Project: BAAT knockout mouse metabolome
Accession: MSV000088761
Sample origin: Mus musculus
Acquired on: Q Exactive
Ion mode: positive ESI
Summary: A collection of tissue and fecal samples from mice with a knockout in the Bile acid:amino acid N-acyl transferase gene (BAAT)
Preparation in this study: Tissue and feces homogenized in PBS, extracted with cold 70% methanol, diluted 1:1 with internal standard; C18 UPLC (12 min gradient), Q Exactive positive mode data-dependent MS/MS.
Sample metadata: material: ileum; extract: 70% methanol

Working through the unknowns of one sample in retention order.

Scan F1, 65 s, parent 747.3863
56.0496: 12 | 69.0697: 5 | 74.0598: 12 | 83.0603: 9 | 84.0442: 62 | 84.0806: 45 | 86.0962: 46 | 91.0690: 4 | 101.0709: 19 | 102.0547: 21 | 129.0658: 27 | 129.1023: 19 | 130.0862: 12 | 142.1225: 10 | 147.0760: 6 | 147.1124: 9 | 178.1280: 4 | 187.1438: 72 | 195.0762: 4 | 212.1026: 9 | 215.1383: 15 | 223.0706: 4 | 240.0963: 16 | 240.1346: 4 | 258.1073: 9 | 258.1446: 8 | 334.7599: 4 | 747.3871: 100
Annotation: Ion formula probably C31H55N8O13+. Confidence 0.59.
Annotated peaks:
  56.0496 = C3H6N+
  69.0697 = C5H9+
  74.0598 = C3H8NO+
  83.0603 = C4H7N2+
  84.0442 = C4H6NO+
  84.0806 = C5H10N+
  86.0962 = C5H12N+
  101.0709 = C4H9N2O+
  102.0547 = C4H8NO2+
  129.0658 = C5H9N2O2+
  129.1023 = C6H13N2O+
  130.0862 = C6H12NO2+
  142.1225 = C8H16NO+
  147.0760 = C5H11N2O3+
  147.1124 = C6H15N2O2+
  187.1438 = C9H19N2O2+
  195.0762 = C9H11N2O3+
  212.1026 = C9H14N3O3+
  215.1383 = C10H19N2O3+
  223.0706 = C10H11N2O4+
  240.0963 = C8H12N6O3+•
  240.1346 = C11H18N3O3+
  258.1073 = C10H16N3O5+
  258.1446 = C11H20N3O4+
  747.3871 = C31H55N8O13+ (precursor)
Structure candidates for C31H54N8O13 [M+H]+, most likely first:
  CC(C)CC(NC(=O)C(CCC(=O)O)NC(=O)C(CCC(N)=O)NC(=O)C(CCCCN)NC(=O)C(N)C(C)O)C(=O)NC(CCC(=O)O)C(=O)O 0.23
  CC(C)CC(N)C(=O)NC(CCC(=O)O)C(=O)NC(C(=O)NC(CCC(N)=O)C(=O)NC(CCC(=O)O)C(=O)NC(CCCCN)C(=O)O)C(C)O 0.07
  CC(C)C(NC(=O)C(N)CCCCN)C(=O)NC(CCC(=O)O)C(=O)NC(CC(=O)O)C(=O)NC(CCC(=O)O)C(=O)NC(CCCCN)C(=O)O 0.06
  CC(NC(=O)C(N)CCC(=O)O)C(=O)NC(C(=O)NC(C(=O)NC(CCC(=O)O)C(=O)NC(C)C(=O)NC(CCCCN)C(=O)O)C(C)O)C(C)C 0.04
  other 0.60

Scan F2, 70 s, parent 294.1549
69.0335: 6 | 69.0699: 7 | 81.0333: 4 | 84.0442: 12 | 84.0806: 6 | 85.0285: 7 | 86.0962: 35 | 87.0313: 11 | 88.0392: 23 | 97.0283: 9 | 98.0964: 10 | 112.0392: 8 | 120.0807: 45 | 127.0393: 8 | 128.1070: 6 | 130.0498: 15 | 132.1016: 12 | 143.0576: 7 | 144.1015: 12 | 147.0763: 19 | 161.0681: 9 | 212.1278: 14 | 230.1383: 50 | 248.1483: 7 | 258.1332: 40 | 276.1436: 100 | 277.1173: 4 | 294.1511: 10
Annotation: Likely formula C12H23NO7 ([M+H]+, ion C12H24NO7+). Confidence 0.90.
Annotated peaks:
  69.0335 = C4H5O+
  69.0699 = C5H9+
  81.0333 = C5H5O+
  84.0442 = C4H6NO+
  84.0806 = C5H10N+
  85.0285 = C4H5O2+
  86.0962 = C5H12N+
  88.0392 = C3H6NO2+
  97.0283 = C5H5O2+
  98.0964 = C6H12N+
  112.0392 = C5H6NO2+
  120.0807 = C8H10N+
  127.0393 = C6H7O3+
  128.1070 = C7H14NO+
  130.0498 = C5H8NO3+
  132.1016 = C6H14NO2+
  144.1015 = C7H14NO2+
  212.1278 = C11H18NO3+ loss of CH6O4
  230.1383 = C11H20NO4+ loss of CH2O2 + H2O
  248.1483 = C11H22NO5+ loss of CH2O2
  258.1332 = C12H20NO5+ loss of 2 H2O
  276.1436 = C12H22NO6+ loss of H2O
  294.1511 = C12H24NO7+ (precursor)
Structure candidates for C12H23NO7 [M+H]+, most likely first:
  CC(C)CC(NC(C=O)C(O)C(O)C(O)CO)C(=O)O 0.07
  CC(C)CC(NCC(=O)C(O)C(O)C(O)CO)C(=O)O 0.06
  other 0.87

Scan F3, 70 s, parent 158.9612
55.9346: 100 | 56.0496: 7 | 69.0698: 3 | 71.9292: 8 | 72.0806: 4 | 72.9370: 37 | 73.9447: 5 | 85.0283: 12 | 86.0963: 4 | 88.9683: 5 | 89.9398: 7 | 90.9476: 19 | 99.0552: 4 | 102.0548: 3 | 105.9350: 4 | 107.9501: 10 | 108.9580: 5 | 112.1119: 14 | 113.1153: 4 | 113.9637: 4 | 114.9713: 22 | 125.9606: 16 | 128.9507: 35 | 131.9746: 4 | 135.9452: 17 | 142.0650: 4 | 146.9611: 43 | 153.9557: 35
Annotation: Likely inorganic or metal-containing ion. Confidence 0.80.

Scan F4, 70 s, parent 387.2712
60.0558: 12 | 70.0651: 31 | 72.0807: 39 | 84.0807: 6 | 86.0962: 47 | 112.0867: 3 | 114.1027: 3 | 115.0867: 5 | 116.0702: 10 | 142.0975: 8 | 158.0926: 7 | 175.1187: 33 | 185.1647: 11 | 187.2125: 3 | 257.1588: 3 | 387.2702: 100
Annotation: [M+H]+ of C17H34N6O4; a weak lead is VIR, CCC(C)C(NC(=O)C(N)C(C)C)C(=O)NC(CCCN=C(N)N)C(=O)O or something close to it. Confidence 0.52.
Annotated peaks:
  70.0651 = C4H8N+
  72.0807 = C4H10N+
  84.0807 = C5H10N+
  86.0962 = C5H12N+
  112.0867 = C5H10N3+
  114.1027 = C5H12N3+
  115.0867 = C5H11N2O+
  116.0702 = C5H10NO2+
  142.0975 = C6H12N3O+
  158.0926 = C6H12N3O2+
  175.1187 = C6H15N4O2+
  185.1647 = C10H21N2O+
  387.2702 = C17H35N6O4+ (precursor)
Structure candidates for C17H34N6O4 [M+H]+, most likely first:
  VIR, CCC(C)C(NC(=O)C(N)C(C)C)C(=O)NC(CCCN=C(N)N)C(=O)O 0.18
  valylleucylarginine, CC(C)CC(NC(=O)C(N)C(C)C)C(=O)NC(CCCN=C(N)N)C(=O)O 0.10
  other 0.72

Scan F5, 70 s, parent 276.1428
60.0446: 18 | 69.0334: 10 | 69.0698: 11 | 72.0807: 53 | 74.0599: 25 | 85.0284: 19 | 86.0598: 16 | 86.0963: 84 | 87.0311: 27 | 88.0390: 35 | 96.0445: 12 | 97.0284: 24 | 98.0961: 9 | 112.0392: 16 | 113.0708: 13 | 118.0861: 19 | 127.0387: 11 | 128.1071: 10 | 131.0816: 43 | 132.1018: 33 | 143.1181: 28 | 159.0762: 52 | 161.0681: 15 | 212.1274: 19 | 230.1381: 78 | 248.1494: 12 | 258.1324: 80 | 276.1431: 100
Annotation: Ion formula probably C12H22NO6+. This scan alone may not settle the call. Confidence 0.85.
Annotated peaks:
  60.0446 = C2H6NO+
  69.0334 = C4H5O+
  69.0698 = C5H9+
  72.0807 = C4H10N+
  74.0599 = C3H8NO+
  85.0284 = C4H5O2+
  86.0598 = C4H8NO+
  86.0963 = C5H12N+
  88.0390 = C3H6NO2+
  96.0445 = C5H6NO+
  97.0284 = C5H5O2+
  98.0961 = C6H12N+
  112.0392 = C5H6NO2+
  118.0861 = C5H12NO2+
  127.0387 = C6H7O3+
  128.1071 = C7H14NO+
  132.1018 = C6H14NO2+
  212.1274 = C11H18NO3+ loss of CH2O2 + H2O
  230.1381 = C11H20NO4+ loss of CH2O2
  248.1494 = C11H22NO5+ loss of CO
  258.1324 = C12H20NO5+ loss of H2O
  276.1431 = C12H22NO6+ (precursor)

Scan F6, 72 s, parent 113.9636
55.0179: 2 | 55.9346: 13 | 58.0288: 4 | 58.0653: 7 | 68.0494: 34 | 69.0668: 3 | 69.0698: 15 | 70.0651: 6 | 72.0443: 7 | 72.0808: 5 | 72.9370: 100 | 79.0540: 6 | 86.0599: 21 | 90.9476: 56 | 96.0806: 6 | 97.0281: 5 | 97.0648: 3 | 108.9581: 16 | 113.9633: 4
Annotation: Likely iron adduct ion: FeC2H4NO+. Confidence 0.97.

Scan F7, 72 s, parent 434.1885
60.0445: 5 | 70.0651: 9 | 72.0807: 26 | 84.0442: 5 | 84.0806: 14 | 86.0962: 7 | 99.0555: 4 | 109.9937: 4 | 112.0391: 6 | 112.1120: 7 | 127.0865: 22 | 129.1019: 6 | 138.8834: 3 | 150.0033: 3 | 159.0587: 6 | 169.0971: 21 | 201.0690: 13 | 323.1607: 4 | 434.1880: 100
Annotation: Likely formula C16H27N5O9 ([M+H]+, ion C16H28N5O9+). This scan alone may not settle the call. Confidence 0.81.
Annotated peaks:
  60.0445 = C2H6NO+
  70.0651 = C4H8N+
  72.0807 = C4H10N+
  84.0442 = C4H6NO+
  84.0806 = C5H10N+
  86.0962 = C5H12N+
  99.0555 = C4H7N2O+
  112.0391 = C5H6NO2+
  112.1120 = C7H14N+
  127.0865 = C6H11N2O+
  129.1019 = C6H13N2O+
  150.0033 = C3H4NO6+
  169.0971 = C8H13N2O2+
  434.1880 = C16H28N5O9+ (precursor)
Structure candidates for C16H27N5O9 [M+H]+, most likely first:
  CC(C)C(NC(=O)CNC(=O)C(CC(=O)O)NC(=O)CNC(=O)C(N)CO)C(=O)O (in silico) 0.17
  other 0.83

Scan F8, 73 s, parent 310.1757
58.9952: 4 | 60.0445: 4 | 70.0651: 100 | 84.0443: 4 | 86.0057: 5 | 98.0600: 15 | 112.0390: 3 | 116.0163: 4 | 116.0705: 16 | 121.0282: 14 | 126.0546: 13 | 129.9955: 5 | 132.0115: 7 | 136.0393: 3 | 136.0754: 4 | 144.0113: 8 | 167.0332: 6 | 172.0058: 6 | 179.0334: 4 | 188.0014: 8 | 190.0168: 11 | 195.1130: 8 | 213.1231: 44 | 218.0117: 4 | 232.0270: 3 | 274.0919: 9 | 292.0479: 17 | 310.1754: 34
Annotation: Likely Pro-Pro-Pro, O=C(O)C1CCCN1C(=O)C1CCCN1C(=O)C1CCCN1 or a close isomer (C15H23N3O4, [M+H]+). Likely class: Polypeptides. Confidence 0.73.
Annotated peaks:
  70.0651 = C4H8N+
  98.0600 = C5H8NO+
  116.0705 = C5H10NO2+
  121.0282 = C7H5O2+
  126.0546 = C6H8NO2+
  136.0754 = C8H10NO+
  167.0332 = C8H7O4+
  195.1130 = C10H15N2O2+
  213.1231 = C10H17N2O3+ loss of C5H7NO
  310.1754 = C15H24N3O4+ (precursor)
Structure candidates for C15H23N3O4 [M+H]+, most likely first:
  Pro-Pro-Pro, O=C(O)C1CCCN1C(=O)C1CCCN1C(=O)C1CCCN1 0.73
  other 0.27

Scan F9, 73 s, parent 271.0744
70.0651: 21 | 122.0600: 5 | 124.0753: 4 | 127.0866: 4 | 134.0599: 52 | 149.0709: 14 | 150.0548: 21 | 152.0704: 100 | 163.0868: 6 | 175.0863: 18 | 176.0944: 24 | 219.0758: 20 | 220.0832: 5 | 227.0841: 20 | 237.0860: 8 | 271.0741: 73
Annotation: Tentatively Cc1ncc(CO)c(C2NC(C(=O)O)CS2)c1O (C11H14N2O4S, [M+H]+). Confidence 0.56.
Annotated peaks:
  70.0651 = C4H8N+
  122.0600 = C7H8NO+
  124.0753 = C7H10NO+
  134.0599 = C8H8NO+
  149.0709 = C8H9N2O+
  150.0548 = C8H8NO2+
  152.0704 = C8H10NO2+
  163.0868 = C9H11N2O+
  175.0863 = C10H11N2O+ loss of CH4O3S
  176.0944 = C10H12N2O+•
  219.0758 = C11H11N2O3+ loss of H4OS
  227.0841 = C10H15N2O2S+ loss of CO2
  237.0860 = C11H13N2O4+ loss of H2S
  271.0741 = C11H15N2O4S+ (precursor)
Structure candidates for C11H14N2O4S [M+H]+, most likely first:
  Cc1ncc(CO)c(C2NC(C(=O)O)CS2)c1O 0.56
  Cc1ncc(CO)c(C=NC(CS)C(=O)O)c1O (in silico) 0.07
  other 0.37

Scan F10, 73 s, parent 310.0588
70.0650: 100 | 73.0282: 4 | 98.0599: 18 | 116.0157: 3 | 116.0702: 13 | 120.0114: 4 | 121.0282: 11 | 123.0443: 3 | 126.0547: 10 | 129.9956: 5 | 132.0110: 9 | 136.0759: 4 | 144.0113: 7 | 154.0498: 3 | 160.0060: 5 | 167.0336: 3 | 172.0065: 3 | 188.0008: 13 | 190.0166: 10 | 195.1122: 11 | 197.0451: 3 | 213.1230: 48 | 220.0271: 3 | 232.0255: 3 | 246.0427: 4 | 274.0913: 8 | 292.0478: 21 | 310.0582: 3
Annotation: Likely formula C10H15NO8S ([M+H]+, ion C10H16NO8S+). This scan alone may not settle the call. Confidence 0.87.
Annotated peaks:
  70.0650 = C4H8N+
  98.0599 = C5H8NO+
  116.0702 = C5H10NO2+
  121.0282 = C7H5O2+
  126.0547 = C6H8NO2+
  129.9956 = C4H4NO2S+
  132.0110 = C4H6NO2S+
  136.0759 = C8H10NO+
  144.0113 = C5H6NO2S+
  160.0060 = C5H6NO3S+
  188.0008 = C6H6NO4S+
  190.0166 = C6H8NO4S+
  292.0478 = C10H14NO7S+ loss of H2O
  310.0582 = C10H16NO8S+ (precursor)

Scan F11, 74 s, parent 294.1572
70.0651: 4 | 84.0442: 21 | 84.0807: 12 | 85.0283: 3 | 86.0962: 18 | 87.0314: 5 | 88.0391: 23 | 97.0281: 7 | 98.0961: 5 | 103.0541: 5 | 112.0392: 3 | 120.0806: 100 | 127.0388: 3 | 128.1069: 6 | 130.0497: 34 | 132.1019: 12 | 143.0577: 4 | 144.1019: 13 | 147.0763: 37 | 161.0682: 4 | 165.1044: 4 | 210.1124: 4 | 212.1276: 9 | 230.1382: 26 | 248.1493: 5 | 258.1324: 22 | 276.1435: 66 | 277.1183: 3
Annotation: By mass alone: 147.0763 C5H11N2O3+, 144.1019 C7H14NO2+, 132.1019 C6H14NO2+, 130.0497 C5H8NO3+, 128.1069 C7H14NO+, 120.0806 C8H10N+, 98.0961 C6H12N+, 88.0391 C3H6NO2+, 86.0962 C5H12N+, 84.0807 C5H10N+, 84.0442 C4H6NO+. No formula scored well. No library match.

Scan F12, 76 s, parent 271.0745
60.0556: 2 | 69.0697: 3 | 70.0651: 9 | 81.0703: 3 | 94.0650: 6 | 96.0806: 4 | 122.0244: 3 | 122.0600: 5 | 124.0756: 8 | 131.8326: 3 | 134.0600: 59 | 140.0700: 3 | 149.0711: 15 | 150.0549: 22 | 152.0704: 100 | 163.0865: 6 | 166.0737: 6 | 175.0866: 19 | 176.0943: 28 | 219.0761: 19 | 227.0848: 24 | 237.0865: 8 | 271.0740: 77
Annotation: Tentatively Cc1ncc(CO)c(C2NC(C(=O)O)CS2)c1O (C11H14N2O4S, [M+H]+). Confidence 0.56.
Annotated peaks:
  70.0651 = C4H8N+
  94.0650 = C6H8N+
  122.0600 = C7H8NO+
  124.0756 = C7H10NO+
  134.0600 = C8H8NO+
  149.0711 = C8H9N2O+
  150.0549 = C8H8NO2+
  152.0704 = C8H10NO2+
  163.0865 = C9H11N2O+
  175.0866 = C10H11N2O+ loss of CH4O3S
  176.0943 = C10H12N2O+•
  219.0761 = C11H11N2O3+ loss of H4OS
  227.0848 = C10H15N2O2S+ loss of CO2
  237.0865 = C11H13N2O4+ loss of H2S
  271.0740 = C11H15N2O4S+ (precursor)
Structure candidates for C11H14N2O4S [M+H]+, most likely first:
  Cc1ncc(CO)c(C2NC(C(=O)O)CS2)c1O 0.56
  Cc1ncc(CO)c(C=NC(CS)C(=O)O)c1O (in silico) 0.07
  other 0.37

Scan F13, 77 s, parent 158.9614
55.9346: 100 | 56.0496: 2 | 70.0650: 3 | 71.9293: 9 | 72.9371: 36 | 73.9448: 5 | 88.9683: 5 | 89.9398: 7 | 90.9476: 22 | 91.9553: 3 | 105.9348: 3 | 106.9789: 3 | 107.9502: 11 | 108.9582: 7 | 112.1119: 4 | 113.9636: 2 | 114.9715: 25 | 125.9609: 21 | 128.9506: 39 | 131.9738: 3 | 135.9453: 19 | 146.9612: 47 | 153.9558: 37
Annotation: Likely inorganic or metal-containing ion. Confidence 0.80.

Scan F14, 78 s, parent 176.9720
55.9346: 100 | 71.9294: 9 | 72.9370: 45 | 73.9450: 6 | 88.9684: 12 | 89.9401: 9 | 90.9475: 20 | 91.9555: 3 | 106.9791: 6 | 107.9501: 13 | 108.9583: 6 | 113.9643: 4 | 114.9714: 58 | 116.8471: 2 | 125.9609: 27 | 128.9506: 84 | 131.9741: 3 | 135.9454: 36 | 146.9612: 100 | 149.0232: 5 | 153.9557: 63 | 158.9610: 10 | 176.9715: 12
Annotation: Likely inorganic or metal-containing ion. Confidence 0.80.

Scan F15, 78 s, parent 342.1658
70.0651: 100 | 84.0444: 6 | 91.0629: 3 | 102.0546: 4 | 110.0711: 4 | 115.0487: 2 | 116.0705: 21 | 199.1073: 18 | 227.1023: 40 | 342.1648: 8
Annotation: Likely Pro-Glu-Pro, O=C(O)CCC(NC(=O)C1CCCN1)C(=O)N1CCCC1C(=O)O or a close isomer (C15H23N3O6, [M+H]+). Confidence 0.72.
Annotated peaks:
  70.0651 = C4H8N+
  84.0444 = C4H6NO+
  110.0711 = C5H8N3+
  116.0705 = C5H10NO2+
  199.1073 = C9H15N2O3+
  227.1023 = C10H15N2O4+
  342.1648 = C15H24N3O6+ (precursor)
Structure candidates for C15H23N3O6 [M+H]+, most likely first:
  Pro-Glu-Pro, O=C(O)CCC(NC(=O)C1CCCN1)C(=O)N1CCCC1C(=O)O 0.72
  other 0.28

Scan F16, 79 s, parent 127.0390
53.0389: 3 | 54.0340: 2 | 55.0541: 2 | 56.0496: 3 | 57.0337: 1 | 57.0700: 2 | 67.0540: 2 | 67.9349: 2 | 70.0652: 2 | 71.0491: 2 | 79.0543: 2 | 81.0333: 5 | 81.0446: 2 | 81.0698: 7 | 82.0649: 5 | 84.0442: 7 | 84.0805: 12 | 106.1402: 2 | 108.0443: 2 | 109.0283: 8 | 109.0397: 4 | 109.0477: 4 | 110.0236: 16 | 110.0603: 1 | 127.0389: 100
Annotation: Losses from the precursor: H2O to 109.0283, CH2O2 to 81.0333, C2H2O3 to 53.0389. By mass alone: 109.0283 C6H5O2+, 81.0446 C4H5N2+, 81.0333 C5H5O+, 79.0543 C6H7+, 71.0491 C4H7O+, 67.0540 C5H7+, 57.0337 C3H5O+, 55.0541 C4H7+, 54.0340 C3H4N+, 53.0389 C4H5+. No formula scored well. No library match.

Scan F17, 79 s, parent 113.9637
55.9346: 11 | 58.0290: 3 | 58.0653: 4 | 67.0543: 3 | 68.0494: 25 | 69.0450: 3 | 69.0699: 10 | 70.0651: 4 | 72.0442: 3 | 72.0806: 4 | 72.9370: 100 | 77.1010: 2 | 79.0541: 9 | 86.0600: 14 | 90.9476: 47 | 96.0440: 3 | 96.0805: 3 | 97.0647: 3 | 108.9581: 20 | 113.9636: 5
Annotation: Likely iron adduct ion: FeC2H4NO+. Confidence 0.97.

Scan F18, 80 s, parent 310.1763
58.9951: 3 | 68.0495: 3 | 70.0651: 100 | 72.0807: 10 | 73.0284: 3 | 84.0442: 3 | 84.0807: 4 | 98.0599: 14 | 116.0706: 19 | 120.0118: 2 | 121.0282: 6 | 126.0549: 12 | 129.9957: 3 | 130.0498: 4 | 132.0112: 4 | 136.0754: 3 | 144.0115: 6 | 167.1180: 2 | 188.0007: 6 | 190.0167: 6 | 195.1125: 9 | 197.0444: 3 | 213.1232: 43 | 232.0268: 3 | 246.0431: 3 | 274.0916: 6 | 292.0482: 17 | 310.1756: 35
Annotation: Likely Pro-Pro-Pro, O=C(O)C1CCCN1C(=O)C1CCCN1C(=O)C1CCCN1 or a close isomer (C15H23N3O4, [M+H]+). Confidence 0.75.
Annotated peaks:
  70.0651 = C4H8N+
  72.0807 = C4H10N+
  98.0599 = C5H8NO+
  116.0706 = C5H10NO2+
  121.0282 = C7H5O2+
  126.0549 = C6H8NO2+
  195.1125 = C10H15N2O2+
  213.1232 = C10H17N2O3+ loss of C5H7NO
  310.1756 = C15H24N3O4+ (precursor)
Structure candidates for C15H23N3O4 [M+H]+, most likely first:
  Pro-Pro-Pro, O=C(O)C1CCCN1C(=O)C1CCCN1C(=O)C1CCCN1 0.75
  other 0.25

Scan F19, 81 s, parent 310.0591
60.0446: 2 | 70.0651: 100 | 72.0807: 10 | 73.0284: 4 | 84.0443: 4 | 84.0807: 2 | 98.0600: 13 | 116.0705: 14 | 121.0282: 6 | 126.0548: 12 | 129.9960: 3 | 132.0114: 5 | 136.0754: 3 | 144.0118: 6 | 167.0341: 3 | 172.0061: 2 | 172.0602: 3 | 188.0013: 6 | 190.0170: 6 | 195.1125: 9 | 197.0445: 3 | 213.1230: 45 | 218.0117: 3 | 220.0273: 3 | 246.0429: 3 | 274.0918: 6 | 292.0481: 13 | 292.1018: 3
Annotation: Likely formula C10H15NO8S ([M+H]+, ion C10H16NO8S+). This scan alone may not settle the call. Confidence 0.85.
Annotated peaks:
  70.0651 = C4H8N+
  72.0807 = C4H10N+
  84.0443 = C4H6NO+
  98.0600 = C5H8NO+
  116.0705 = C5H10NO2+
  121.0282 = C7H5O2+
  126.0548 = C6H8NO2+
  132.0114 = C4H6NO2S+
  144.0118 = C5H6NO2S+
  188.0013 = C6H6NO4S+
  190.0170 = C6H8NO4S+
  292.0481 = C10H14NO7S+ loss of H2O
